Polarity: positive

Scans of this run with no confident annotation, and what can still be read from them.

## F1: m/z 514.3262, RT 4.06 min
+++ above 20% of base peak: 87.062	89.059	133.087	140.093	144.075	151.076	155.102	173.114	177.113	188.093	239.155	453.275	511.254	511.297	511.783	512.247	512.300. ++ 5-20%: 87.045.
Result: Small ions: 151.076 C9H11O2+, 140.093 C5H10N5+, 89.059 C4H9O2+, 87.045 C4H7O2+. Formula: undetermined. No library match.

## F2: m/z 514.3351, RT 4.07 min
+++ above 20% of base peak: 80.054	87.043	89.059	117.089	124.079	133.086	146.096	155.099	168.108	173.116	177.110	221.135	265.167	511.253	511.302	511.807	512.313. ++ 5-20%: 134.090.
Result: Tentative composition C27H48NO8+. A better scan would help confirm this.

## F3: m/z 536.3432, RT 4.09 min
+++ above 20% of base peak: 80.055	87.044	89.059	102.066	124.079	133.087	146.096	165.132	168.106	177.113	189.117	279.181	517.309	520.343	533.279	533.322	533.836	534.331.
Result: Tentative composition C26H50NO10+. A better scan would help confirm this.

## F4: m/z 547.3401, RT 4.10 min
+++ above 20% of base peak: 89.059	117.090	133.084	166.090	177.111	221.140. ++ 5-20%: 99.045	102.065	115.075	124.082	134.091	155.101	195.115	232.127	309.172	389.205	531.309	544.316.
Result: Small ions: 102.065 C3H8N3O+, 89.059 C4H9O2+. Formula: undetermined. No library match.

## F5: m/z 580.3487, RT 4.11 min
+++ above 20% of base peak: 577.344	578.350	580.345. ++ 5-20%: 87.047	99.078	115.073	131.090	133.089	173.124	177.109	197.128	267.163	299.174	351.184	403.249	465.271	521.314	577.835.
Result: Formula: undetermined. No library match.

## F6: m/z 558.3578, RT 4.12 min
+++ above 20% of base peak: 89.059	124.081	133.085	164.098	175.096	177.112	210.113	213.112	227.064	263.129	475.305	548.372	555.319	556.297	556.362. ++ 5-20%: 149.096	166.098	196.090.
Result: Small ions: 149.096 C10H13O+, 89.059 C4H9O2+. Formula: undetermined. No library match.

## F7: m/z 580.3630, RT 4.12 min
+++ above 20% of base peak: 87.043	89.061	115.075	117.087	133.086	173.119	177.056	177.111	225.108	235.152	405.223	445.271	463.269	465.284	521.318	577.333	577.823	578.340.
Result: Small ions: 87.043 C4H7O2+. Formula: undetermined. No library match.

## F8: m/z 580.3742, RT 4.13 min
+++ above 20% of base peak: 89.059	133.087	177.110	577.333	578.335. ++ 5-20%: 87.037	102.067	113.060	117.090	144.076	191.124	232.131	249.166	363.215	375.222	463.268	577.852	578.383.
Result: Small ions: 113.060 C6H9O2+, 89.059 C4H9O2+. Formula: undetermined. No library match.

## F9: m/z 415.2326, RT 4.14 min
+++ above 20% of base peak: 415.233 [precursor]. ++ 5-20%: 79.052	90.065	102.068	179.147	183.066	188.112	189.110	191.070 [C11H11O3+]	209.121	223.157 [C13H21NO2+•]	227.129 [C13H15N4+]	262.145 [C18H18N2+•]	303.133 [C16H19N2O4+]	395.275	397.225	397.264	413.208.
Result: Tentative composition C22H31N4O4+. A better scan would help confirm this.
Possible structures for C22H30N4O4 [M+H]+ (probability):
- Tentoxin, CC(C)CC1NC(=O)C(C)N(C)C(=O)CNC(=O)C(=Cc2ccccc2)N(C)C1=O (19%)
- not listed (81%)

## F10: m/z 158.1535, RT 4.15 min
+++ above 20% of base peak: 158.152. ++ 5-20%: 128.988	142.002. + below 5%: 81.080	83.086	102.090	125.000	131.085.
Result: The ion is C9H20NO+. A better scan would help confirm this.

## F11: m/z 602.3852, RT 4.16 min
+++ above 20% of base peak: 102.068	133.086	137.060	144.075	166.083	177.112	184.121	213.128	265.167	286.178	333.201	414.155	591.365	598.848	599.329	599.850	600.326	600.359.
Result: Small ions: 137.060 C8H9O2+. Formula: undetermined. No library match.

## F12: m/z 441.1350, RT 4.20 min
+++ above 20% of base peak: 139.110	156.010 [C6H6NO2S+]	285.021 [C10H10ClN4O2S+]	287.017	423.124 [C19H24ClN4O3S+]	424.130. ++ 5-20%: 89.060	95.085 [C7H11+]	102.068	133.089	175.096 [C8H15O4+]	268.119	286.024	423.077	425.120	426.130	438.921	439.234.
Result: Tentative composition C19H26ClN4O4S+.

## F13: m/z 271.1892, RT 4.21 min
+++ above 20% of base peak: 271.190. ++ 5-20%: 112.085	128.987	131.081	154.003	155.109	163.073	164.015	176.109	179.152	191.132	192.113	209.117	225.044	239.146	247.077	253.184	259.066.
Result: Tentative composition C15H27O4+. This ion alone may not settle the call.

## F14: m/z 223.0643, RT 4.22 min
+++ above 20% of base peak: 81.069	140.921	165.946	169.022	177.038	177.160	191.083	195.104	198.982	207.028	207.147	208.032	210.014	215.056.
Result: Likely siloxane background ion. A better scan would help confirm this.

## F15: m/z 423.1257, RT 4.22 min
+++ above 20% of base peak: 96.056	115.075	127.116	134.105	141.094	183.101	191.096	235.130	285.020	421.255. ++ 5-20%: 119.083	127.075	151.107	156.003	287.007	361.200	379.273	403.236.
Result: Small ions: 151.107 C5H15N2O3+, 115.075 C6H11O2+, 96.056 C4H6N3+. Formula: undetermined. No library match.

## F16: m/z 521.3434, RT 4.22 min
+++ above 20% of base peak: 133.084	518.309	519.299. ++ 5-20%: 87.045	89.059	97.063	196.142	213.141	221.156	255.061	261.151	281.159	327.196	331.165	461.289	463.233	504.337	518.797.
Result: Small ions: 89.059 C4H9O2+, 87.045 C4H7O2+. Formula: undetermined. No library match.

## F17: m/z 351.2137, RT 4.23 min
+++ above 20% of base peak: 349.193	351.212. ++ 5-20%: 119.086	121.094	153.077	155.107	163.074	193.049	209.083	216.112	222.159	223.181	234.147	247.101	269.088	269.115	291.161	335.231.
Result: Tentative composition C18H32NaO5+. A better scan would help confirm this.

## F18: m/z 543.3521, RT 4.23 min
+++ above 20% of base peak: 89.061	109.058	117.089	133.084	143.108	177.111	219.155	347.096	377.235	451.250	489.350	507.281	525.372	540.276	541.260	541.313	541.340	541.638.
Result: Tentative composition C29H51O9+. The call may need more than this one scan.

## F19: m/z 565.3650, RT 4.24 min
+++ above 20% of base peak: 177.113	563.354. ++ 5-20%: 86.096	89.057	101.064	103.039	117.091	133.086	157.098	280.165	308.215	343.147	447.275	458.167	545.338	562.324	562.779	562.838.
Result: Small ions: 117.091 C6H13O2+, 103.039 C4H7O3+, 86.096 C5H12N+. Formula: undetermined. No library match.

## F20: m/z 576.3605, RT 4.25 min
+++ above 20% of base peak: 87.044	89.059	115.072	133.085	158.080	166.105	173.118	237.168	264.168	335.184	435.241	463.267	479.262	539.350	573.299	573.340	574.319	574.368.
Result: Small ions: 173.118 C9H17O3+, 89.059 C4H9O2+, 87.044 C4H7O2+. Formula: undetermined. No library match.

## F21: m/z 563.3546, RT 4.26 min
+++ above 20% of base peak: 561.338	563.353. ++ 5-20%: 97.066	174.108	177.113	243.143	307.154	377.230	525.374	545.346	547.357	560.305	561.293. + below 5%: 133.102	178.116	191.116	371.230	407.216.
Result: Tentative composition C30H52NaO8+. A better scan would help confirm this.

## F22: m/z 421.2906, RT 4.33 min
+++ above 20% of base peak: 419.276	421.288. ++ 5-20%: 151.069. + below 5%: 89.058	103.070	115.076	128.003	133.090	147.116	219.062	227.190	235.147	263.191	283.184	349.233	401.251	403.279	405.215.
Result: Tentative formulas, best first: C20H41N2O7+ 0.54. Top candidate: [M+H]+ of C20H40N2O7. Assuming C20H41N2O7+: fragment formulas: 403.279 C20H39N2O6+, 349.233 C16H33N2O6+, 147.116 C11H15+, 115.076 C6H11O2+. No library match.

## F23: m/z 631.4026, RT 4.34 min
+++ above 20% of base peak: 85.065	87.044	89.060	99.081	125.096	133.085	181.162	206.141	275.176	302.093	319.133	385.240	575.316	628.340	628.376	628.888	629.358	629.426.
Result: Small ions: 125.096 C8H13O+, 89.060 C4H9O2+, 87.044 C4H7O2+, 85.065 C5H9O+. Formula: undetermined. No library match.

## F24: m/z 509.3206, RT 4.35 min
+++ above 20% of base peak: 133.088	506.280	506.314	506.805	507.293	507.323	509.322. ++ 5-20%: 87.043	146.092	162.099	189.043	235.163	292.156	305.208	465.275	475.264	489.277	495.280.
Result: Small ions: 146.092 C5H12N3O2+, 87.043 C4H7O2+. Formula: undetermined. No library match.

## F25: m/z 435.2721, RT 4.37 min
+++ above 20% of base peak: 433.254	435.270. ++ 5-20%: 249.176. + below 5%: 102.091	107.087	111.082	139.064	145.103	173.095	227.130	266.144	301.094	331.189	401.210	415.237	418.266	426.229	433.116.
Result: Tentative composition C23H40NaO6+. A better scan would help confirm this.
